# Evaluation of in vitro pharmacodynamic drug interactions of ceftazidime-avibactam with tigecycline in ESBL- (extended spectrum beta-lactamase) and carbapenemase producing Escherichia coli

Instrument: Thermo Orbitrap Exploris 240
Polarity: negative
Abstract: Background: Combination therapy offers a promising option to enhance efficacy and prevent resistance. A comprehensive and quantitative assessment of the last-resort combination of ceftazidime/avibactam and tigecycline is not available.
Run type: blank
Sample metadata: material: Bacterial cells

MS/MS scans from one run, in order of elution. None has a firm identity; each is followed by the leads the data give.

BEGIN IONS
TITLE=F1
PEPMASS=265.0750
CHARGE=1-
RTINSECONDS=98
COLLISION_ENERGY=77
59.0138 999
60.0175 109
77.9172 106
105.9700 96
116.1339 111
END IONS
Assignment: C10H17O6S-; most likely C10H18O6S as [M-H]-. No structure assigned. This scan alone may not settle the call.
Peak assignments: 59.0138 C2H3O2-

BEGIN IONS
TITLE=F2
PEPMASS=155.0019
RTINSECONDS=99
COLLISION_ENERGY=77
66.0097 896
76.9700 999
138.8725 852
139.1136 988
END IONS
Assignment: Tentative composition C3H7O5S-.

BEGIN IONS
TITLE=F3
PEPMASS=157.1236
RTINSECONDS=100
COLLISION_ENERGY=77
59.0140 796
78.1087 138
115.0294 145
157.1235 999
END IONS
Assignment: C9H17O2-; most likely C9H18O2 as [M-H]-. No structure assigned. This scan alone may not settle the call. The spectrum may be mixed.
Peak assignments: 59.0140 C2H3O2- (C7H14 lost) | 157.1235 C9H17O2- (precursor)
Structure candidates for C9H18O2 [M-H]-, most likely first: Heptyl acetate, CCCCCCCOC(C)=O (0.26) | other (0.74)

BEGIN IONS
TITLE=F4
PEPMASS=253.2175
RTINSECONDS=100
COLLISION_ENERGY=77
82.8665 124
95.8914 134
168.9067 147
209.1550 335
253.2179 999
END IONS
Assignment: Ion formula C16H29O2-; adduct and structure open. This scan alone may not settle the call.

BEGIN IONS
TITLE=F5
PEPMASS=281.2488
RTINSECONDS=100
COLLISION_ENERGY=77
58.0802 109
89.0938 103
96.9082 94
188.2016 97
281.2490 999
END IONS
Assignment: Ion formula C18H33O2-; adduct and structure open. This scan alone may not settle the call.

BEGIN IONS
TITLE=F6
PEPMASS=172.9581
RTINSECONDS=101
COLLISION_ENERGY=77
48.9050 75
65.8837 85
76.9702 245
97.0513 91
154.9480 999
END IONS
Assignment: Tentative composition C2H5O5S2-. This scan alone may not settle the call.
Peak assignments: 76.9702 CHO2S- (CH4O3S lost) | 154.9480 C2H3O4S2- (H2O lost)

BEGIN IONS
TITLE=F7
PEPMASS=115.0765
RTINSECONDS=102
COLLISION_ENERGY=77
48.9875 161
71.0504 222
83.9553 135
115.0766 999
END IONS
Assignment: Tentative composition C6H11O2-.

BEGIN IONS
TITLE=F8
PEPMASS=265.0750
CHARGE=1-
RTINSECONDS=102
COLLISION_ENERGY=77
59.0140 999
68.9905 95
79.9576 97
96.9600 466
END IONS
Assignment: Tentative composition C10H17O6S-. This scan alone may not settle the call.
Peak assignments: 59.0140 C2H3O2- | 96.9600 HO4S- (C10H16O2 lost)

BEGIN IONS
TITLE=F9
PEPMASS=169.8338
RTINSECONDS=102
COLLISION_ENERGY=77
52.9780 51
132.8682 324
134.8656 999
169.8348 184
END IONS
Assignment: Reads as inorganic or metal-containing ion. This scan alone may not settle the call.

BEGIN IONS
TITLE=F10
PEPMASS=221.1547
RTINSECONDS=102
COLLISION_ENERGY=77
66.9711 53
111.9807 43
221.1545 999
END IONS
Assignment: Ion formula C14H21O2-; adduct and structure open. This scan alone may not settle the call.

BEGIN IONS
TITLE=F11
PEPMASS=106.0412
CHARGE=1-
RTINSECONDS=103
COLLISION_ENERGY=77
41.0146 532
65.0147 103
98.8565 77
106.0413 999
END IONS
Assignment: C5H4N3-; most likely C5H5N3 as [M-H]-. No structure assigned. This scan alone may not settle the call.
Peak assignments: 65.0147 C3HN2- (C2H3N lost) | 106.0413 C5H4N3- (precursor)
Structure candidates for C5H5N3 [M-H]-, most likely first: 5-ethynyl-1H-imidazol-2-amine, C#Cc1cnc(N)[nH]1 (0.18) | CC(CC#N)=NC#N (in silico) (0.04) | other (0.78)

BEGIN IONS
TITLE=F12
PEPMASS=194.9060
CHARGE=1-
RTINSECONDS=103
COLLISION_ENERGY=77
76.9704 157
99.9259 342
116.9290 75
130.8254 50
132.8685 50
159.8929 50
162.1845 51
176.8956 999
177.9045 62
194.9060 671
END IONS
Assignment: Reads as inorganic or metal-containing ion.

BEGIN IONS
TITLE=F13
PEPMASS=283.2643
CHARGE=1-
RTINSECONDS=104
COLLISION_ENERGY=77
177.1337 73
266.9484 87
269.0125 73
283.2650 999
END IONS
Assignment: Ion formula C18H35O2-; adduct and structure open. This scan alone may not settle the call.

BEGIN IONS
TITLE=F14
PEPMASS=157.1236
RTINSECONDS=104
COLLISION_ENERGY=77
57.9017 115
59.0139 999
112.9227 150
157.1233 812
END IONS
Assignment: Tentative composition C9H17O2-. The spectrum may be mixed.
Peak assignments: 59.0139 C2H3O2- (C7H14 lost) | 157.1233 C9H17O2- (precursor)
Structure candidates for C9H18O2 [M-H]-, most likely first: Heptyl acetate, CCCCCCCOC(C)=O (0.25) | other (0.75)

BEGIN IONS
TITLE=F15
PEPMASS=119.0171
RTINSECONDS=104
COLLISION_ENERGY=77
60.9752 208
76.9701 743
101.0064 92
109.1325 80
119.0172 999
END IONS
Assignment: Tentative composition C4H7O2S-. Likely class: Sulfonyls.
Peak assignments: 60.9752 CHOS- (C3H6O lost) | 76.9701 CHO2S- (C3H6 lost) | 101.0064 C4H5OS- (H2O lost) | 119.0172 C4H7O2S- (precursor)
